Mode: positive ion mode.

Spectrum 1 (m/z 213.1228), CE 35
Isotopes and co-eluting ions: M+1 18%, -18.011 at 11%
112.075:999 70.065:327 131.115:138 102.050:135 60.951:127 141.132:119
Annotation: Ion formula probably C10H17N2O3+. (p = 0.87). Observed at 223 s.
Peaks:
70.065 C4H8N+
112.075 C6H10NO+

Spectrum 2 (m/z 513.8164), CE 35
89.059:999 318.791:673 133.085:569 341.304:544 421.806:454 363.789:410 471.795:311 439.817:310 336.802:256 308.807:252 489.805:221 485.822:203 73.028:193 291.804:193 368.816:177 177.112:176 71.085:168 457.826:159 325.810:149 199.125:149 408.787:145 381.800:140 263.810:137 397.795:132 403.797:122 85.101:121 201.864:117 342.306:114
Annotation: Likely inorganic or metal-containing ion. (p = 0.80) The spectrum may be mixed. Observed at 225 s.

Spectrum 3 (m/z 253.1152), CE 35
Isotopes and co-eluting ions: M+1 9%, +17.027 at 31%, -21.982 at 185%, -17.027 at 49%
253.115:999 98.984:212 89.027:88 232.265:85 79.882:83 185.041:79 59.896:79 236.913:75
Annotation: The ion is C10H18N2NaO4+. A better scan would help confirm this. Observed at 225 s.

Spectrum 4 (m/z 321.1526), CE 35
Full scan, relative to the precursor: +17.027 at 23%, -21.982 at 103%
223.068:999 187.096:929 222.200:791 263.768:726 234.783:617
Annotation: The ion is C13H22N4NaO4+. This ion alone may not settle the call. Much of the strong signal is not assigned to this ion. Observed at 223 s.

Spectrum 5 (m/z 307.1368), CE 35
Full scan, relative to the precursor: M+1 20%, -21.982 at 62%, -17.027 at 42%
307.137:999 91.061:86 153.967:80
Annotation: Likely formula C12H20N4O4 ([M+Na]+, ion C12H20N4NaO4+). Class: Carboxylic acids and derivatives. This ion alone may not settle the call. (p = 0.87). Observed at 223 s.

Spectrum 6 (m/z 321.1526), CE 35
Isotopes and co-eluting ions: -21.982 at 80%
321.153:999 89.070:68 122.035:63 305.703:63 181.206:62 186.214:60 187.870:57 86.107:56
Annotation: The ion is C13H22N4NaO4+. This ion alone may not settle the call. Observed at 222 s.

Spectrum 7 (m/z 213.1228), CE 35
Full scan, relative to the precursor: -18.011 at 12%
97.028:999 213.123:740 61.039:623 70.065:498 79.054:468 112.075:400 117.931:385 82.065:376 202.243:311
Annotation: [M+H]+ of C10H16N2O3, probably Butabarbital, CCC(C)C1(CC)C(=O)N=C(O)NC1=O. (p = 0.79). Observed at 226 s.
Peaks:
70.065 C4H8N+
79.054 C6H7+
82.065 C5H8N+
97.028 C5H5O2+
112.075 C6H10NO+
213.123 C10H17N2O3+ (precursor)
Ranked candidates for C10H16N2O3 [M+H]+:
Butabarbital, CCC(C)C1(CC)C(=O)N=C(O)NC1=O 79%
Butobarbital, CCCCC1(CC)C(=O)NC(=O)NC1=O 8%
5-ethyl-5-(2-methylpropyl)-1,3-diazinane-2,4,6-trione, CCC1(CC(C)C)C(=O)NC(=O)NC1=O 3%
something else 10%

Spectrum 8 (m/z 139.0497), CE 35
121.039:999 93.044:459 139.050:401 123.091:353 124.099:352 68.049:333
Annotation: Likely formula C6H6N2O2 ([M+H]+, ion C6H7N2O2+). (p = 0.89) The spectrum may be mixed. Observed at 225 s.
Peaks:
68.049 C4H6N+
93.044 C5H5N2+
121.039 C6H5N2O+
139.050 C6H7N2O2+ (precursor)
Ranked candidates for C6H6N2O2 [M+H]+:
Urocanic acid, O=C(O)C=Cc1cnc[nH]1 48%
2-aminonicotinic acid, Nc1ncccc1C(=O)O 7%
4-aminonicotinic acid, Nc1ccncc1C(=O)O 4%
something else 41%

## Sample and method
Source: Homo sapiens
Acquired on: Obitrap ID-X Tribrid
Study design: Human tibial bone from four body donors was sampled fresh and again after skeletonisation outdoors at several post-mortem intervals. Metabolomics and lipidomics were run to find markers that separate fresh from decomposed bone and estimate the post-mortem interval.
Clinical group: deceased body donor
Material: tibial bone
Decomposition stage: Fresh
Method: HILIC, positive ESI, metabolomics
Time: 2-10 days (fresh, pre-placement)
Study: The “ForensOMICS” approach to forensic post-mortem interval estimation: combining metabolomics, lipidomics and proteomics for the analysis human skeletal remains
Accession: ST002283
